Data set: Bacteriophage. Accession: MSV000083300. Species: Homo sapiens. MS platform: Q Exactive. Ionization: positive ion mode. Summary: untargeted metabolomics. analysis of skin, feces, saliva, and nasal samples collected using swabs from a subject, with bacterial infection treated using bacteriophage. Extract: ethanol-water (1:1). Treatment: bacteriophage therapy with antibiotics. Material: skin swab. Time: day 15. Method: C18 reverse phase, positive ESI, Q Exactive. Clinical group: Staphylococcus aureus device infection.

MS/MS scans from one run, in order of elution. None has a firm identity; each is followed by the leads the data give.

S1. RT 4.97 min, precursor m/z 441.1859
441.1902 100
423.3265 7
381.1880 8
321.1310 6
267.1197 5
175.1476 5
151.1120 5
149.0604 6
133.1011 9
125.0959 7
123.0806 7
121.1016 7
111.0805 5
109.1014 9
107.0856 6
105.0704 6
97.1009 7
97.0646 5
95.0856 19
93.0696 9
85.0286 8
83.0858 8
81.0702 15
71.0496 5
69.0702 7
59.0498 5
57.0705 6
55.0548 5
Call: Low-mass fragments fit 151.1120 C10H15O+, 133.1011 C10H13+, 125.0959 C8H13O+, 123.0806 C8H11O+, 121.1016 C9H13+, 111.0805 C7H11O+, 109.1014 C8H13+, 107.0856 C8H11+, 105.0704 C8H9+, 97.1009 C7H13+, 97.0646 C6H9O+, 95.0856 C7H11+, 93.0696 C7H9+, 85.0286 C4H5O2+, 83.0858 C6H11+, 81.0702 C6H9+, 71.0496 C4H7O+, 69.0702 C5H9+, 55.0548 C4H7+.

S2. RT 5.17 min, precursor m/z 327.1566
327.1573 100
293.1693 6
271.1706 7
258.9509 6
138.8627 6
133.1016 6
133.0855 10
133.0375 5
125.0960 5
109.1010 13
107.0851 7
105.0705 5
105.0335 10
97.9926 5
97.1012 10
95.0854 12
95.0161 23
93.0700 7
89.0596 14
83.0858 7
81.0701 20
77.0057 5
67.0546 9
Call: Precursor loses H2S to 293.1693. Low-mass fragments fit 133.1016 C10H13+, 125.0960 C8H13O+, 109.1010 C8H13+, 107.0851 C8H11+, 105.0705 C8H9+, 97.1012 C7H13+, 95.0854 C7H11+, 93.0700 C7H9+, 89.0596 C4H9O2+, 83.0858 C6H11+, 81.0701 C6H9+, 67.0546 C5H7+. Possible markers: 89.0596 (polyethylene glycol unit).

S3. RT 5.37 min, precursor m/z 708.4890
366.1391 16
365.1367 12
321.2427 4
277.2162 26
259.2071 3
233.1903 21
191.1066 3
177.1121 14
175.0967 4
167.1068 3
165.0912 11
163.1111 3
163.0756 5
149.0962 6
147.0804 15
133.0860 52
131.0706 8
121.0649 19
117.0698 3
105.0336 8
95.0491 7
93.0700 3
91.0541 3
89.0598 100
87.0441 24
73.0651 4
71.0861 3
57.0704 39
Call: Tentatively Octoxynol-11, CC(C)(C)CC(C)(C)c1ccc(OCCOCCOCCOCCOCCOCCOCCOCCOCCOCCOCCO)cc1 (C36H66O12, [M+NH4]+). (p = 0.62).
Structure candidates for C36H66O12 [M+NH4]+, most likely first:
  Octoxynol-11, CC(C)(C)CC(C)(C)c1ccc(OCCOCCOCCOCCOCCOCCOCCOCCOCCOCCOCCO)cc1: 0.62
  CCCCCCCCc1ccc(OCCOCCOCCOCCOCCOCCOCCOCCOCCOCCOCCO)cc1: 0.03
  not listed: 0.35
Peaks:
  57.0704 C4H9+
  73.0651 C4H9O+
  87.0441 C4H7O2+
  89.0598 C4H9O2+
  95.0491 C6H7O+
  105.0336 C7H5O+
  121.0649 C8H9O+
  131.0706 C6H11O3+
  133.0860 C6H13O3+
  147.0804 C10H11O+
  149.0962 C10H13O+
  163.0756 C10H11O2+
  165.0912 C10H13O2+
  177.1121 C8H17O4+
  233.1903 C16H25O+
  277.2162 C18H29O2+
  321.2427 C20H33O3+
  366.1391 C14H24NO10+

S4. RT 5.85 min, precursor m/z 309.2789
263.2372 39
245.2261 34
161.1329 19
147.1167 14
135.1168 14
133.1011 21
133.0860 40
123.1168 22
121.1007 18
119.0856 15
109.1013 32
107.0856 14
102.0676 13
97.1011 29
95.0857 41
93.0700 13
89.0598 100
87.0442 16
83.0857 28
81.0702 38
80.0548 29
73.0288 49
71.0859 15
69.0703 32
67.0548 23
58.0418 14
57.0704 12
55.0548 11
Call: A weak lead: FA 18:2 ethyl ester, C20H36O2, [M+H]+. (p = 0.51).
Peaks:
  55.0548 C4H7+
  57.0704 C4H9+
  67.0548 C5H7+
  69.0703 C5H9+
  71.0859 C5H11+
  73.0288 C3H5O2+
  81.0702 C6H9+
  83.0857 C6H11+
  87.0442 C4H7O2+
  93.0700 C7H9+
  95.0857 C7H11+
  97.1011 C7H13+
  107.0856 C8H11+
  109.1013 C8H13+
  119.0856 C9H11+
  121.1007 C9H13+
  123.1168 C9H15+
  133.1011 C10H13+
  135.1168 C10H15+
  147.1167 C11H15+
  161.1329 C12H17+
  245.2261 C18H29+ (C2H8O2 lost)
  263.2372 C18H31O+ (C2H6O lost)

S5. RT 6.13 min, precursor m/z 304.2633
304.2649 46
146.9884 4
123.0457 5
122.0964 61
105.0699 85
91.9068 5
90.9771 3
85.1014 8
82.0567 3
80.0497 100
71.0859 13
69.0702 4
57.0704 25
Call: Likely Phenylethylamide 303.3, CCCCCCCCCCCC(=O)NCCc1ccccc1 or a close isomer (C20H33NO, [M+H]+). (p = 0.75).
Structure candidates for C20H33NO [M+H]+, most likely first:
  Phenylethylamide 303.3, CCCCCCCCCCCC(=O)NCCc1ccccc1: 0.75
  not listed: 0.25
Peaks:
  57.0704 C4H9+
  71.0859 C5H11+
  80.0497 C5H6N+
  85.1014 C6H13+
  105.0699 C8H9+
  122.0964 C8H12N+
  304.2649 precursor

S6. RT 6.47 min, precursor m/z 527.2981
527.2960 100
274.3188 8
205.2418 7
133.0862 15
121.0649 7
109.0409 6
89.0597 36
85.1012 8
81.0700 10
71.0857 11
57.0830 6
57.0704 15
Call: Formula candidates: C24H48O10P+ (score 0.63, explains 78%); C29H44NaO7+ (score 0.27, explains 71%). Top candidate: [M+H]+ of C24H47O10P. Under C24H48O10P+: assigned ions: 133.0862 C6H13O3+, 121.0649 C8H9O+, 89.0597 C4H9O2+, 85.1012 C6H13+, 81.0700 C6H9+, 71.0857 C5H11+, 57.0704 C4H9+.

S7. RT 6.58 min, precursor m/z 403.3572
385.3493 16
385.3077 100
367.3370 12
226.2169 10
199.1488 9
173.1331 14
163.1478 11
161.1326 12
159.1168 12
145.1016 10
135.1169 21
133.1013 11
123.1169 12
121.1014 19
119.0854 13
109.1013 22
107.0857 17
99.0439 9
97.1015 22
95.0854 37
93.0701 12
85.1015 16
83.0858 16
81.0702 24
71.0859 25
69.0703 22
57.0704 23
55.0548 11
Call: The ion is C27H47O2+. (p = 1.00).
Structure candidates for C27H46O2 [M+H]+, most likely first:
  4beta-hydroxy-cholesterol (LMST01010014), CC(C)CCCC(C)C1CCC2C3CC=C4C(O)C(O)CCC4(C)C3CCC12C: 0.28
  5Alpha-Cholestan-3Beta-Ol-6-One, CC(C)CCCC(C)C1CCC2C3CC(=O)C4CC(O)CCC4(C)C3CCC12C: 0.11
  CC(C)CCCC(C)C1CCC2C3CC4OC45CC(O)CCC5(C)C3CCC12C: 0.10
  7alpha-Hydroxycholesterol, CC(C)CCCC(C)C1CCC2C3C(O)C=C4CC(O)CCC4(C)C3CCC12C: 0.07
  CCC(C)CCC(C)C1CCC2C3CC(=O)C4CC(O)CCC4(C)C3CCC12C: 0.06
  not listed: 0.38
Peaks:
  55.0548 C4H7+
  57.0704 C4H9+
  69.0703 C5H9+
  71.0859 C5H11+
  81.0702 C6H9+
  83.0858 C6H11+
  85.1015 C6H13+
  93.0701 C7H9+
  95.0854 C7H11+
  97.1015 C7H13+
  99.0439 C5H7O2+
  107.0857 C8H11+
  109.1013 C8H13+
  119.0854 C9H11+
  121.1014 C9H13+
  123.1169 C9H15+
  133.1013 C10H13+
  135.1169 C10H15+
  145.1016 C11H13+
  159.1168 C12H15+
  161.1326 C12H17+
  163.1478 C12H19+
  173.1331 C13H17+
  199.1488 C15H19+
  367.3370 C27H43+ (2 H2O lost)

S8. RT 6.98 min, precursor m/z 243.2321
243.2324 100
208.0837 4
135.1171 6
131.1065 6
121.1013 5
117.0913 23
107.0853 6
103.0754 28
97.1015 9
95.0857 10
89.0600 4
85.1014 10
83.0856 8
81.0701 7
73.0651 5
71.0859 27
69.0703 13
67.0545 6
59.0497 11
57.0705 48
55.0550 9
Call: Ion C15H31O2+, likely [M+H]+ of C15H30O2; structure open. (p = 0.97).
Structure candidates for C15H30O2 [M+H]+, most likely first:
  Pentadecanoic acid, CCCCCCCCCCCCCCC(=O)O: 0.12
  Methyl tetradecanoate, CCCCCCCCCCCCCC(=O)OC: 0.04
  not listed: 0.84
Peaks:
  55.0550 C4H7+
  57.0705 C4H9+
  59.0497 C3H7O+
  67.0545 C5H7+
  69.0703 C5H9+
  71.0859 C5H11+
  73.0651 C4H9O+
  81.0701 C6H9+
  83.0856 C6H11+
  85.1014 C6H13+
  95.0857 C7H11+
  97.1015 C7H13+
  103.0754 C5H11O2+
  107.0853 C8H11+
  117.0913 C6H13O2+
  121.1013 C9H13+
  131.1065 C7H15O2+
  243.2324 precursor

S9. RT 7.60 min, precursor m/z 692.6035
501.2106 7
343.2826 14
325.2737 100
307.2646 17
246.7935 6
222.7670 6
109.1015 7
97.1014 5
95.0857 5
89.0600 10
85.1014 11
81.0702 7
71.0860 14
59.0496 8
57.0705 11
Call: Formula candidates: C39H82NO8+ (score 0.80, explains 70%). Under C39H82NO8+: peaks explained: 325.2737 C20H37O3+, 109.1015 C8H13+, 97.1014 C7H13+, 95.0857 C7H11+, 85.1014 C6H13+, 81.0702 C6H9+, 71.0860 C5H11+, 59.0496 C3H7O+, 57.0705 C4H9+.
